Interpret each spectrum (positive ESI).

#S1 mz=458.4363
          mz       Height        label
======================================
    105.0692           21      C8H9+
    106.0752            4
    109.0991            2
    136.1123           33    C9H14N+
    137.1121            3
    253.2173            7
    354.3714            4  C23H48NO+
    458.4358          100 C31H56NO+ precursor
Interpretation: C31H56NO+; most likely C31H55NO as [M+H]+. No structure assigned. Likely class: Fatty Acyls. Confidence 0.88. Eluted at 696 s.
Structure candidates for C31H55NO [M+H]+, most likely first: CCCCCCCCCCCCCCCCCCCCCCC(=O)NCCc1ccccc1 (in silico): 0.19; not listed: 0.81

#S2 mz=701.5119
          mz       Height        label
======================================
    155.0103           10   C3H8O5P+
    183.0418           10  C5H12O5P+
    263.2353           10
    265.2527           15   C18H33O+
    313.2735           13  C19H37O3+
    339.2882           15  C21H39O3+
    575.5027          100  C37H67O4+
    576.5071           40
    603.5347           71 C39H71O4+ (H3PO4 lost)
    604.5371           32
Interpretation: Tentatively CCCCCC=CCC=CCCCCCCCC(=O)OCC(COP(=O)(O)OCC)OC(=O)CCCCCCCCCCCCCCC or a related isomer (C39H73O8P, [M+H]+). Likely class: Glycerophospholipids. Confidence 0.53. Eluted at 600 s.
Structure candidates for C39H73O8P [M+H]+, most likely first: 1-palmitoyl-2-linoleoyl-glycero-3-phosphoethanol, CCCCCC=CCC=CCCCCCCCC(=O)OC(COC(=O)CCCCCCCCCCCCCCC)COP(=O)(O)OCC: 0.30; CCCCCC=CCC=CCCCCCCCC(=O)OCC(COP(=O)(O)OCC)OC(=O)CCCCCCCCCCCCCCC: 0.14; CCCCCC=CCC=CCCCCCCCCCC(=O)OC(COC(=O)CCCCCCCCCCCCC)COP(=O)(O)OCC: 0.04; CCCCCCCC=CCCCCCCCC(=O)OCC(COP(=O)(O)OCC)OC(=O)CCCCCCCC=CCCCCCCC: 0.03; not listed: 0.49

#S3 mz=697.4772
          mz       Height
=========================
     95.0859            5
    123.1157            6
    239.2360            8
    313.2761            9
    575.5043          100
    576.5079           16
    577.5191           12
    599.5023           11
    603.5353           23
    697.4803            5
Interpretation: Mass differences fit H3PO4 to 599.5023. Low-mass fragments fit 95.0859 C7H11+. Eluted at 640 s.

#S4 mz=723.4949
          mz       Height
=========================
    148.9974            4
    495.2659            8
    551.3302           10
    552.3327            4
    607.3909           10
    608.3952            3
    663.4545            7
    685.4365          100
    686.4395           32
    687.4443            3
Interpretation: Tentative composition C39H73NaO8P+. A better scan would help confirm this. Much of the strong signal is not assigned to this ion. Eluted at 708 s.

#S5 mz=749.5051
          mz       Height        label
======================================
    148.9972          100 C2H7NaO4P+
    468.2549           11
    601.5190           21
    621.4837           12
    623.5022           48
    624.5039           21
    746.4758           47
    746.5714           11
    747.4900           46
    749.5084           64 C41H75NaO8P+ precursor
Interpretation: C41H75NaO8P+; most likely C41H75O8P as [M+Na]+. No structure assigned. Likely class: Glycerophospholipids. Confidence 0.95. Eluted at 691 s.
Structure candidates for C41H75O8P [M+Na]+, most likely first: CCCCCC=CCC=CCCCCCCCC(=O)OC(COC(=O)CCCCCCCC=CCCCCCCCC)COP(=O)(O)OCC: 0.30; CCC=CCC=CCC=CCCCCCCCCCC(=O)OC(COC(=O)CCCCCCCCCCCCCCC)COP(=O)(O)OCC: 0.08; CCCC=CCC=CCCCCCCCC(=O)OC(COC(=O)CCCCCCCCCC=CCCCCCCCC)COP(=O)(O)OCC: 0.04; not listed: 0.58

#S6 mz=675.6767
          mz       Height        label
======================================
    135.1151            5
    303.3038           14    C22H39+
    321.3174           26
    322.3188            5
    338.3422          100  C22H44NO+
    339.3445           19
    575.5035           14
    576.5028            5
    577.5208           24
    578.5235           10
Interpretation: Tentative composition C44H87N2O2+. Confidence 0.61. Eluted at 585 s.

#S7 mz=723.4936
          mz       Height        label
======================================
    148.9978          100 C2H7NaO4P+
    575.5019           20
    576.5138           14 C37H68O4+•
    577.5178           23
    597.4855           36
    598.4882           16
    599.5034           30 C37H68NaO4+
    685.4382           33
    686.4421           15
    723.4952           54 C39H73NaO8P+ precursor
Interpretation: Tentatively 1-palmitoyl-2-linoleoyl-glycero-3-phosphoethanol, CCCCCC=CCC=CCCCCCCCC(=O)OC(COC(=O)CCCCCCCCCCCCCCC)COP(=O)(O)OCC or a related isomer (C39H73O8P, [M+Na]+). Likely class: Glycerophospholipids. Confidence 0.52. Eluted at 731 s.
Structure candidates for C39H73O8P [M+Na]+, most likely first: 1-palmitoyl-2-linoleoyl-glycero-3-phosphoethanol, CCCCCC=CCC=CCCCCCCCC(=O)OC(COC(=O)CCCCCCCCCCCCCCC)COP(=O)(O)OCC: 0.52; CCCCCC=CCC=CCCCCCCCC(=O)OCC(COP(=O)(O)OCC)OC(=O)CCCCCCCCCCCCCCC: 0.06; not listed: 0.42

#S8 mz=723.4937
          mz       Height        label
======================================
    148.9970          100 C2H7NaO4P+
    467.2536           12 C23H41NaO6P+
    575.5037           34
    576.5070           11
    597.4861           59
    598.4893           23
    601.5192           16 C37H70NaO4+
    603.5345           12 C37H72NaO4+
    625.5142           16 C39H70NaO4+ (H3PO4 lost)
    723.4932           81 C39H73NaO8P+ precursor
Interpretation: Tentatively CCCCCC=CCC=CCCCCCCCC(=O)OCC(COP(=O)(O)OCC)OC(=O)CCCCCCCCCCCCCCC or a related isomer (C39H73O8P, [M+Na]+). Likely class: Glycerophospholipids. Confidence 0.52. Eluted at 637 s.
Structure candidates for C39H73O8P [M+Na]+, most likely first: 1-palmitoyl-2-linoleoyl-glycero-3-phosphoethanol, CCCCCC=CCC=CCCCCCCCC(=O)OC(COC(=O)CCCCCCCCCCCCCCC)COP(=O)(O)OCC: 0.30; CCCCCC=CCC=CCCCCCCCC(=O)OCC(COP(=O)(O)OCC)OC(=O)CCCCCCCCCCCCCCC: 0.20; CCCCCC=CCC=CCCCCCCCC(=O)OC(COC(=O)C(C)CCCCCCCCCCCCC)COP(=O)(O)OCC: 0.04; not listed: 0.46

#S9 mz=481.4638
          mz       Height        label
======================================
     95.0850            4     C7H11+
    109.1004            3
    121.1007            4
    211.2061           12   C14H27O+
    219.2092            6
    237.2196            5
    253.2159          100  C16H29O2+
    254.2181           22
    463.4527           43 C31H59O2+ (H2O lost)
    464.4557           13
Interpretation: C31H61O3+; most likely C31H60O3 as [M+H]+. No structure assigned. Likely class: Fatty Acyls. Confidence 0.99. Eluted at 635 s.
Structure candidates for C31H60O3 [M+H]+, most likely first: 25-hydroxyhentriacontane-14,16-dione, CCCCCCCCCCCCCC(=O)CC(=O)CCCCCCCCC(O)CCCCCC: 0.08; CCCCCCCCCCCCCC(=O)CC(=O)CCCCCCCCCCCC(O)CCC (in silico): 0.03; not listed: 0.89

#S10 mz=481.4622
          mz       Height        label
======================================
     95.0862            8     C7H11+
    109.1018            6     C8H13+
    135.1182            5
    211.2057           10   C14H27O+
    219.2123            4
    237.2217            4   C16H29O+
    253.2164          100  C16H29O2+
    254.2193           15
    463.4521           31 C31H59O2+ (H2O lost)
    464.4552           12
Interpretation: C31H61O3+; most likely C31H60O3 as [M+H]+. No structure assigned. Likely class: Fatty Acyls. Confidence 0.98. Eluted at 698 s.
Structure candidates for C31H60O3 [M+H]+, most likely first: 25-hydroxyhentriacontane-14,16-dione, CCCCCCCCCCCCCC(=O)CC(=O)CCCCCCCCC(O)CCCCCC: 0.08; CCCCCCCCCCCCCC(=O)CC(=O)CCCCCCCCCCCC(O)CCC (in silico): 0.03; not listed: 0.89

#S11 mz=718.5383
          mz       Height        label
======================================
    148.9975           86
    467.2564           12
    575.5029          100  C37H67O4+
    576.5081           30
    577.5108           16
    589.5198           38  C38H69O4+
    590.5237           19 C38H70O4+•
    597.4866           61 C32H70O7P+
    603.5353           18
    625.5184            9 C34H74O7P+ (C5H3NO lost)
Interpretation: Tentatively 1-palmitoyl-2-linoleoyl-glycero-3-phosphoethanol, CCCCCC=CCC=CCCCCCCCC(=O)OC(COC(=O)CCCCCCCCCCCCCCC)COP(=O)(O)OCC or a related isomer (C39H73O8P, [M+NH4]+). Likely class: Glycerophospholipids. Confidence 0.56. Eluted at 662 s.
Structure candidates for C39H73O8P [M+NH4]+, most likely first: 1-palmitoyl-2-linoleoyl-glycero-3-phosphoethanol, CCCCCC=CCC=CCCCCCCCC(=O)OC(COC(=O)CCCCCCCCCCCCCCC)COP(=O)(O)OCC: 0.56; CCCCCC=CCC=CCCCCCCCC(=O)OCC(COP(=O)(O)OCC)OC(=O)CCCCCCCCCCCCCCC: 0.08; not listed: 0.36

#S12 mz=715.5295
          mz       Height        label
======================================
    263.2378           16   C18H31O+
    337.2760           11
    575.5054           67  C37H67O4+
    576.5102           23
    577.5198           57  C37H69O4+
    578.5229           17
    589.5210          100  C38H69O4+
    590.5249           52 C38H70O4+•
    591.5278           14
    603.5328           20  C39H71O4+
Interpretation: Tentatively CCCCCC=CCC=CCCCCCCCC(=O)OC(COC(=O)CCCCCCCCCCCCCCCC)COP(=O)(O)OCC or a related isomer (C40H75O8P, [M+H]+). Likely class: Glycerophospholipids. Confidence 0.62. Eluted at 630 s.
Structure candidates for C40H75O8P [M+H]+, most likely first: CCCCCC=CCC=CCCCCCCCC(=O)OC(COC(=O)CCCCCCCCCCCCCCCC)COP(=O)(O)OCC: 0.62; CCCCCCC=CCC=CCCCCCCCC(=O)OC(COC(=O)CCCCCCCCCCCCCCC)COP(=O)(O)OCC: 0.07; CCCC=CCCCCCCCC(=O)OCC(COP(=O)(O)OCC)OC(=O)CCCCCCCCCCCC=CCCCCCCCC: 0.03; not listed: 0.28

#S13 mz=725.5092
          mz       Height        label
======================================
    148.9977          100 C2H7NaO4P+
    575.5035           20
    577.5193           17
    597.4880           22
    599.5001           31 C37H68NaO4+
    600.5045           21
    685.4382           39
    686.4376           16
    723.4940           44
    725.5106           42 C39H75NaO8P+ precursor
Interpretation: C39H75NaO8P+; most likely C39H75O8P as [M+Na]+. No structure assigned. Likely class: Glycerophospholipids. Confidence 0.96. Eluted at 762 s.
Structure candidates for C39H75O8P [M+Na]+, most likely first: 1-palmitoyl-2-oleoyl-glycero-3-phosphoethanol, CCCCCCCCC=CCCCCCCCC(=O)OC(COC(=O)CCCCCCCCCCCCCCC)COP(=O)(O)OCC: 0.30; CCCCCCCCC=CCCCCCCCC(=O)OCC(COP(=O)(O)OCC)OC(=O)CCCCCCCCCCCCCCC: 0.11; not listed: 0.59

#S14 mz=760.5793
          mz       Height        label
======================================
    183.0394            3
    184.0731          100 C5H15NO4P+
    185.0751            5
    263.2350            4
    575.5049           43  C37H67O4+
    576.5058           19
    577.5167            6  C37H69O4+
    603.5362            6  C39H71O4+
    758.5681            3
    760.5787            8 C42H83NO8P+ precursor
Interpretation: Probably PC 34:1, C42H82NO8P, as [M+H]+. Confidence 0.72. Eluted at 644 s.

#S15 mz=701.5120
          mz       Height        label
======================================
    183.0411            6  C5H12O5P+
    239.2357            6   C16H31O+
    263.2373            7   C18H31O+
    313.2744            8  C19H37O3+
    339.2898            7  C21H39O3+
    575.5040          100  C37H67O4+
    576.5073           39
    577.5093            9
    603.5358           35 C39H71O4+ (H3PO4 lost)
    604.5398           15
Interpretation: Tentatively CCCCCC=CCC=CCCCCCCCC(=O)OCC(COP(=O)(O)OCC)OC(=O)CCCCCCCCCCCCCCC or a related isomer (C39H73O8P, [M+H]+). Likely class: Glycerophospholipids. Confidence 0.53. Eluted at 631 s.
Structure candidates for C39H73O8P [M+H]+, most likely first: 1-palmitoyl-2-linoleoyl-glycero-3-phosphoethanol, CCCCCC=CCC=CCCCCCCCC(=O)OC(COC(=O)CCCCCCCCCCCCCCC)COP(=O)(O)OCC: 0.30; CCCCCC=CCC=CCCCCCCCC(=O)OCC(COP(=O)(O)OCC)OC(=O)CCCCCCCCCCCCCCC: 0.14; CCCCCC=CCC=CCCCCCCCCCC(=O)OC(COC(=O)CCCCCCCCCCCCC)COP(=O)(O)OCC: 0.04; CCCCCCCC=CCCCCCCCC(=O)OCC(COP(=O)(O)OCC)OC(=O)CCCCCCCC=CCCCCCCC: 0.03; not listed: 0.49

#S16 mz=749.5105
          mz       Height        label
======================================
    148.9972          100 C2H7NaO4P+
    184.0739           13  C9H12O4+•
    467.2523           11 C23H41NaO6P+
    601.5204           30
    621.4825           12
    623.5034           55
    624.5055           23
    746.4792           32
    747.4871           21
    749.5068           82 C41H75NaO8P+ precursor
Interpretation: Tentatively CCCCCC=CCC=CCCCCCCCC(=O)OC(COC(=O)CCCCCCCC=CCCCCCCCC)COP(=O)(O)OCC or a related isomer (C41H75O8P, [M+Na]+). Likely class: Glycerophospholipids. Confidence 0.51. Eluted at 664 s.
Structure candidates for C41H75O8P [M+Na]+, most likely first: CCCCCC=CCC=CCCCCCCCC(=O)OC(COC(=O)CCCCCCCC=CCCCCCCCC)COP(=O)(O)OCC: 0.51; CCC=CCC=CCC=CCCCCCCCCCC(=O)OC(COC(=O)CCCCCCCCCCCCCCC)COP(=O)(O)OCC: 0.08; CCCC=CCC=CCCCCCCCC(=O)OC(COC(=O)CCCCCCCCCC=CCCCCCCCC)COP(=O)(O)OCC: 0.04; not listed: 0.37

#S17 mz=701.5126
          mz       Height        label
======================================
     95.0858           10     C7H11+
    148.9986            9
    239.2384           12   C16H31O+
    263.2379            9   C18H31O+
    313.2713           19
    575.5017          100  C37H67O4+
    576.5073           48
    577.5182           48  C37H69O4+
    578.5205           16
    603.5319           12 C39H71O4+ (H3PO4 lost)
Interpretation: Tentatively CCCCCC=CCC=CCCCCCCCC(=O)OCC(COP(=O)(O)OCC)OC(=O)CCCCCCCCCCCCCCC or a related isomer (C39H73O8P, [M+H]+). Likely class: Glycerophospholipids. Confidence 0.52. Eluted at 697 s.
Structure candidates for C39H73O8P [M+H]+, most likely first: 1-palmitoyl-2-linoleoyl-glycero-3-phosphoethanol, CCCCCC=CCC=CCCCCCCCC(=O)OC(COC(=O)CCCCCCCCCCCCCCC)COP(=O)(O)OCC: 0.30; CCCCCC=CCC=CCCCCCCCC(=O)OCC(COP(=O)(O)OCC)OC(=O)CCCCCCCCCCCCCCC: 0.14; not listed: 0.56

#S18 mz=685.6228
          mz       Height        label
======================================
    105.0705           10      C8H9+
    355.2967            9 C20H39N2O3+
    384.3257           65  C26H42NO+
    385.3291           19
    386.3422          100  C26H44NO+
    387.3453           32
    401.3513           24 C26H45N2O+
    403.3691           23 C26H47N2O+
    667.6152           19 C44H79N2O2+ (H2O lost)
    668.6187           10 C44H80N2O2+•
Interpretation: Tentative composition C44H81N2O3+. Confidence 0.59. Eluted at 665 s.
Structure candidates for C44H80N2O3 [M+H]+, most likely first: CCCCCCCCCCCCCCCCCC(=O)NCc1cccc(CNC(=O)CCCCCCCCCCC(O)CCCCCC)c1: 0.26; not listed: 0.74

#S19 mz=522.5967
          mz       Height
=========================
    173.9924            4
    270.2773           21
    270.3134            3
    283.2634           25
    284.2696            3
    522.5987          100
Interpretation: Tentative composition C36H76N+. Eluted at 784 s.

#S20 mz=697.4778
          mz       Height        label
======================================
    109.1014           12     C8H13+
    313.2740           13  C19H37O3+
    337.2744           12  C21H37O3+
    575.5048          100  C37H67O4+
    576.5089           18
    577.5214           16  C37H69O4+
    599.5012           27 C39H67O4+ (H3PO4 lost)
    601.5230           13
    603.5354           64
    604.5408           14
Interpretation: C39H70O8P+; most likely C39H69O8P as [M+H]+. No structure assigned. Likely class: Glycerophospholipids. A better scan would help confirm this. Confidence 0.88. Eluted at 598 s.

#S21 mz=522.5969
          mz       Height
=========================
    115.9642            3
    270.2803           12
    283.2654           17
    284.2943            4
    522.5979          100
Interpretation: Tentative composition C36H76N+. Eluted at 754 s.

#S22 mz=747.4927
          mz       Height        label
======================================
    148.9973           59 C2H7NaO4P+
    463.2201           11 C23H37NaO6P+
    467.2538           12
    469.2679           11 C23H43NaO6P+
    599.4984           10
    603.5339            8
    621.4883           20
    623.4980           13 C39H68NaO4+
    745.4768          100
    747.4943           92 C41H73NaO8P+ precursor
Interpretation: Ion formula C41H73NaO8P+; adduct and structure open. Likely class: Glycerophospholipids. Confidence 0.95. Eluted at 786 s.

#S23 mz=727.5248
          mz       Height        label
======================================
    148.9967           37
    263.2380           12   C18H31O+
    598.4926           31 C39H66O4+•
    599.5020           45  C39H67O4+
    600.5118           13 C39H68O4+•
    601.5208          100  C39H69O4+
    602.5237           41
    724.4963           45
    724.6052           41
    725.5983           15
Interpretation: Tentatively CCCCCC=CCC=CCCCCCCCC(=O)OC(COC(=O)CCCCCCCC=CCCCCCCCC)COP(=O)(O)OCC or a related isomer (C41H75O8P, [M+H]+). Confidence 0.58. Eluted at 579 s.
Structure candidates for C41H75O8P [M+H]+, most likely first: CCCCCC=CCC=CCCCCCCCC(=O)OC(COC(=O)CCCCCCCC=CCCCCCCCC)COP(=O)(O)OCC: 0.58; CCCCCC=CCC=CCCCCCCCCCC(=O)OC(COC(=O)CCCCCCCC=CCCCCCC)COP(=O)(O)OCC: 0.04; not listed: 0.38

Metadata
Source given for the study: food metagenome
Instrument: maXis
Sample metadata: method: C18 reverse phase UHPLC, maXis Impact HD, ESI positive, LC-MS/MS; material: barley; food source: plant; extract: ethanol-water (19:1)
Dataset: GFOP - Food - Italy - Italy plate1
Accession: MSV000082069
